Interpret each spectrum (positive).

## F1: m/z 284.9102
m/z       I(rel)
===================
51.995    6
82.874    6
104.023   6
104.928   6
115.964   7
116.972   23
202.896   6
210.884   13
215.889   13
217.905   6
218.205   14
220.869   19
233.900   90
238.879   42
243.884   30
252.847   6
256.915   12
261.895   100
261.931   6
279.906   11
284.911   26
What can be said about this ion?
Reads as inorganic or metal-containing ion. It comes off at 14.5 min.

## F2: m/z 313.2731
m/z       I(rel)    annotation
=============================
55.055    2         C4H7+
57.034    9         C3H5O+
57.071    26        C4H9+
67.055    3         C5H7+
69.070    5         C5H9+
71.086    24        C5H11+
81.070    5         C6H9+
83.086    6         C6H11+
85.102    13        C6H13+
89.060    2
95.086    12        C7H11+
97.102    4         C7H13+
109.102   7         C8H13+
110.140   2
116.069   2
123.117   3         C9H15+
151.148   2         C11H19+
181.807   2
222.112   2
239.236   4
257.247   5
313.273   100       precursor
What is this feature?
Probably MG 16:0, C19H38O4, as [M+H-H2O]+. It comes off at 14.6 min.

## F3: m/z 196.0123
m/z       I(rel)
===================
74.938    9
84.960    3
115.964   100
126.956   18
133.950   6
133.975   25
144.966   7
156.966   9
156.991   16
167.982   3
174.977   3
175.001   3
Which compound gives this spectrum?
Reads as inorganic or metal-containing ion. It comes off at 14.6 min.

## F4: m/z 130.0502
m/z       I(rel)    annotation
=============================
65.094    6
72.081    11
76.002    11        CH2NO3+ (C4H6 lost)
78.000    10
84.045    100       C4H6NO+ (CH2O2 lost)
85.007    37
85.040    9
85.908    6
86.041    6
87.005    7
88.040    13        C3H6NO2+ (C2H2O lost)
108.023   29
126.972   30
130.050   44        precursor
Which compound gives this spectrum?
Tentatively Pyroglutamic acid, O=C1CCC(C(=O)O)N1 (C5H7NO3, [M+H]+). Class: Carboxylic acids and derivatives. It comes off at 14.7 min.
Chance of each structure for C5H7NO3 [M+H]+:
- Pyroglutamic acid, O=C1CCC(C(=O)O)N1, p=0.58
- none of these, p=0.42

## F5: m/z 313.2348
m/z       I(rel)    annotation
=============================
55.055    1         C4H7+
57.034    3         C3H5O+
57.071    8         C4H9+
67.055    2         C5H7+
69.070    2         C5H9+
71.086    7         C5H11+
81.070    2         C6H9+
83.086    3         C6H11+
85.102    5         C6H13+
91.055    12        C7H7+
95.086    4         C7H11+
97.102    2         C7H13+
109.102   3         C8H13+
111.924   1
113.947   1
123.117   1         C9H15+
125.097   1         C8H13O+
149.023   6
239.237   1
248.900   1
257.247   2
313.235   100       precursor
Identity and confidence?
Tentatively 2-[2-(2-decoxyethoxy)ethoxy]ethanol, CCCCCCCCCCOCCOCCOCCO or a related isomer (C16H34O4, [M+Na]+). Another ion of the same compound would help confirm this. It comes off at 14.7 min.

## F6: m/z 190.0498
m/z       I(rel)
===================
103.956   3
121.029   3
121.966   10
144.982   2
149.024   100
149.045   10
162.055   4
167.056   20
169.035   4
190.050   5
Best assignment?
Candidate ion formulas, none certain: C10H8NO3+ (39% of fragment height). Top candidate: [M+H]+ of C10H7NO3. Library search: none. It comes off at 14.8 min.

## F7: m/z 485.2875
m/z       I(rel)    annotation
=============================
51.016    5
57.071    14        C4H9+
66.920    5
71.086    14        C5H11+
83.086    7         C6H11+
85.102    11        C6H13+
131.063   5
202.161   5
216.189   15
234.786   5
313.274   100       C19H37O3+
391.852   6
406.346   8
What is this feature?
Tentatively the lipid LPG 16:0 (C22H45O9P, [M+H]+). It comes off at 14.9 min.

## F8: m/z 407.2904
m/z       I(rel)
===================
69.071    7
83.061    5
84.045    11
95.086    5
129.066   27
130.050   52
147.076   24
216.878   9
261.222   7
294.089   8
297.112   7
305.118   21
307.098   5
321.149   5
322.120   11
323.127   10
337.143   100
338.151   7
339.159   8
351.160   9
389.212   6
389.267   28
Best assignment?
C23H39N2O4+; most likely C23H38N2O4 as [M+H]+. No structure assigned. It comes off at 15.1 min.

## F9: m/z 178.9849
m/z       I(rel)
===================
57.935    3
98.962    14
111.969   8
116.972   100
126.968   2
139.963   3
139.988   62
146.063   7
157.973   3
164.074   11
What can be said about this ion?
Reads as inorganic or metal-containing ion. It comes off at 15.3 min.

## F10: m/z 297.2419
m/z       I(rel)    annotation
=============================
55.055    7         C4H7+
69.071    12        C5H9+
81.070    18        C6H9+
83.050    20        C5H7O+
83.086    11        C6H11+
95.086    19        C7H11+
107.086   12        C8H11+
109.065   7         C7H9O+
109.102   13        C8H13+
121.101   24        C9H13+
123.117   11        C9H15+
131.086   7         C10H11+
135.117   11        C10H15+
181.122   8         C11H17O2+
223.206   46        C15H27O+ (C3H6O2 lost)
233.190   9
233.226   15        C17H29+ (CH2O2 + H2O lost)
241.062   9
251.200   21
279.196   100
279.232   29
297.241   12        precursor
What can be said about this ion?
The ion is C18H33O3+. It comes off at 15.4 min.

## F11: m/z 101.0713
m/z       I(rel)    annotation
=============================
56.050    5         C3H6N+ (CH3NO lost)
58.029    4
59.061    100       C2H7N2+ (C2H2O lost)
60.045    77        C2H6NO+ (C2H3N lost)
83.061    6         C4H7N2+ (H2O lost)
101.071   18        precursor
Annotation?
Ion formula probably C4H9N2O+. It comes off at 15.5 min.

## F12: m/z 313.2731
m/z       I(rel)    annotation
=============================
57.034    7         C3H5O+
57.071    28        C4H9+
67.055    3         C5H7+
69.070    5         C5H9+
71.086    24        C5H11+
81.071    8         C6H9+
83.086    8         C6H11+
83.987    2
85.102    15        C6H13+
89.060    2
95.086    16        C7H11+
97.102    4         C7H13+
109.101   6         C8H13+
123.117   4         C9H15+
125.133   2         C9H17+
151.965   2
179.968   2
198.209   2
218.158   3
239.237   5         C16H31O+ (C3H6O2 lost)
257.247   6
313.274   100       precursor
Identity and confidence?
Probably MG 16:0, C19H38O4, as [M+H-H2O]+. It comes off at 15.6 min.

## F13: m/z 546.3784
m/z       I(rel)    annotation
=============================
57.071    9         C4H9+
60.045    7         C2H6NO+
71.086    12        C5H11+
89.060    24
106.050   27        C3H8NO3+
121.065   9         C8H9O+
133.086   18
149.096   6         C10H13O+
165.091   100       C10H13O2+
177.091   7         C11H13O2+
177.112   7
199.112   5         C14H15O+
203.107   11        C13H15O2+
205.123   16        C13H17O2+
215.808   9
247.206   8         C17H27O+
291.232   9         C19H31O2+
403.233   5
413.342   10        C28H45O2+
441.336   14
528.367   6
529.374   7
Best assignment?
C32H52NO6+; most likely C32H51NO6 as [M+H]+. No structure assigned. It comes off at 15.6 min.

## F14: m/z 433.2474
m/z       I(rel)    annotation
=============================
69.070    3
86.097    4         C5H12N+
93.070    3
95.086    3
96.925    2
161.133   5         C12H17+
184.074   11
197.115   3
257.807   3
299.139   76        C17H19N2O3+
346.942   3
347.140   3
349.155   4         C21H21N2O3+ (C6H12 lost)
350.163   5
363.171   27        C22H23N2O3+ (C5H10 lost)
364.175   3
365.186   8         C22H25N2O3+ (C5H8 lost)
367.765   3
433.249   100       precursor
Best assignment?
Ion formula probably C27H33N2O3+. It comes off at 15.9 min.

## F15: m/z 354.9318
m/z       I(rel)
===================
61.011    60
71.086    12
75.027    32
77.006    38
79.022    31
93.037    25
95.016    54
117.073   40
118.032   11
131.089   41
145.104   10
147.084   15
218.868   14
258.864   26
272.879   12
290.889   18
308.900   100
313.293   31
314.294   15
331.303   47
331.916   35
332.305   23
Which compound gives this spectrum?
Fragments with one fitting formula: 71.086 C5H11+. No formula scored well. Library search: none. It comes off at 16.0 min.

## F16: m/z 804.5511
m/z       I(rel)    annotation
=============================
57.071    4
67.055    3
71.074    4
71.086    4         C5H11+
79.055    2
81.070    3
86.097    42        C5H12N+
91.055    3
95.086    3
105.070   3
109.102   3
119.086   3
131.085   2
146.982   74        C2H5NaO4P+
184.074   4
203.180   3
215.794   5
313.273   9
599.504   7
621.485   100
745.478   52        C41H71NaO8P+ (C3H9N lost)
804.551   46        precursor
Best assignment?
Tentatively the lipid PC 36:4 (C44H80NO8P, [M+Na]+). It comes off at 16.2 min.

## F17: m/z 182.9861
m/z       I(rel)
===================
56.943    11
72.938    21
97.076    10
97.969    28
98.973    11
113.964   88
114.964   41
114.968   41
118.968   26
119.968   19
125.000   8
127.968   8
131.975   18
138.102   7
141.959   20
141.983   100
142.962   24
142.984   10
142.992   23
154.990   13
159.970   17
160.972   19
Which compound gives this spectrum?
Reads as inorganic or metal-containing ion. It comes off at 16.4 min.

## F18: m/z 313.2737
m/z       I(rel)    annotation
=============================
50.988    4
57.034    5         C3H5O+
57.071    27        C4H9+
67.055    6         C5H7+
69.070    4         C5H9+
71.086    22        C5H11+
73.946    3
81.071    11        C6H9+
83.086    8         C6H11+
85.077    34
85.102    15        C6H13+
95.086    12        C7H11+
109.102   4         C8H13+
123.117   4         C9H15+
157.852   4
218.155   4
257.247   7
313.274   100       precursor
What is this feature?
The ion is C19H37O3+. It comes off at 16.4 min.

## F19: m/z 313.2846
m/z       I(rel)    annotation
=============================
51.922    3
53.935    3
57.034    8         C3H5O+
57.071    36        C4H9+
67.055    5         C5H7+
69.071    9         C5H9+
71.086    27        C5H11+
78.074    3
81.070    9         C6H9+
83.086    10        C6H11+
85.077    100       C4H9N2+
85.102    21        C6H13+
95.086    18        C7H11+
97.102    8         C7H13+
109.102   13        C8H13+
197.933   4
218.154   6
218.168   5
239.237   6         C16H31O+ (C2H6N2O lost)
256.953   4
257.247   5         C16H33O2+ (C2H4N2 lost)
271.095   4
Identity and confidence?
Ion formula probably C18H37N2O2+. It comes off at 16.4 min.

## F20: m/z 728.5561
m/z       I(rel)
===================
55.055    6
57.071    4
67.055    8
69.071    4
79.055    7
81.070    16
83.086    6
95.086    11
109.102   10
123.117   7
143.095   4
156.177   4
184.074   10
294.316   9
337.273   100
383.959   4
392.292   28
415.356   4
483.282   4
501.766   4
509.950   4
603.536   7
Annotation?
The ion is C41H79NO7P+. It comes off at 16.6 min.

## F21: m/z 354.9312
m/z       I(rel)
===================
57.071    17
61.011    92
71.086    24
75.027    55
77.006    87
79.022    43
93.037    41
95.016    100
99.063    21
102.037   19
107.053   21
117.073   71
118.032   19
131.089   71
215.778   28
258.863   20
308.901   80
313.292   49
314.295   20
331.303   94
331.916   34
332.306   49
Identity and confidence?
Fragments with one fitting formula: 71.086 C5H11+, 57.071 C4H9+. No formula scored well. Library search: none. It comes off at 16.7 min.

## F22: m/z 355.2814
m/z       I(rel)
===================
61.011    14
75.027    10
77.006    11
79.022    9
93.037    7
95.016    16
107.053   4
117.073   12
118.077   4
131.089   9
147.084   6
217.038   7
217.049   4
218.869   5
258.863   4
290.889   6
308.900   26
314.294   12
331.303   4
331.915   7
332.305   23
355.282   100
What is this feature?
Ion formula probably C19H40NaO4+. Another ion of the same compound would help confirm this. Some main peaks are unassigned, so the spectrum may be mixed. It comes off at 16.7 min.

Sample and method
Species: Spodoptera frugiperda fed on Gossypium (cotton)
Mass spectrometer: Q Exactive
Preparation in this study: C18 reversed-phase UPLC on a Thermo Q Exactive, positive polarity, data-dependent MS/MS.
Material: larval midgut content
Method: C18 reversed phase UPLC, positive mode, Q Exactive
Study: Massive Cotton pos gutcontent faeces
